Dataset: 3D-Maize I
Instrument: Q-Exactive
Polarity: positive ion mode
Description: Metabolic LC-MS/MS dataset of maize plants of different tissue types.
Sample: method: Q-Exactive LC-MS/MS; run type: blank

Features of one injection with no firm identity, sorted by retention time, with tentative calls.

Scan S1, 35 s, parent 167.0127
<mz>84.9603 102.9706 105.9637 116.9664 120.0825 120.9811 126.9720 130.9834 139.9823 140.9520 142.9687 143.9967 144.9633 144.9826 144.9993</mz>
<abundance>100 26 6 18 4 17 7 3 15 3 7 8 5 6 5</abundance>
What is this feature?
Reads as calcium adduct ion (CaC5H7N2O2+). Estimated probability 0.83.

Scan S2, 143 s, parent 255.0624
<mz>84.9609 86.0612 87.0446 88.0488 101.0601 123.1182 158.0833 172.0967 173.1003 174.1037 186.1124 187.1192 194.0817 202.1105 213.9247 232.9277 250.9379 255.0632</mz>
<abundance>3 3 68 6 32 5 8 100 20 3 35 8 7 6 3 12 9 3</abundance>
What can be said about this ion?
Ion formula probably C13H12NaO4+. Another ion of the same compound would help confirm this. Much of the strong signal is not assigned to this ion.

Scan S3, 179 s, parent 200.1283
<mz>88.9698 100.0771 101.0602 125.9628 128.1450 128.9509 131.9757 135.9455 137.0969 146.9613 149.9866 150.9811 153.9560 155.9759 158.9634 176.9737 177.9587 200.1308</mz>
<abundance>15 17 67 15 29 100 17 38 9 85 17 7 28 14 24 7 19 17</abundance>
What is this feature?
Low-mass fragments fit 137.0969 C9H13O+, 100.0771 C5H10NO+.
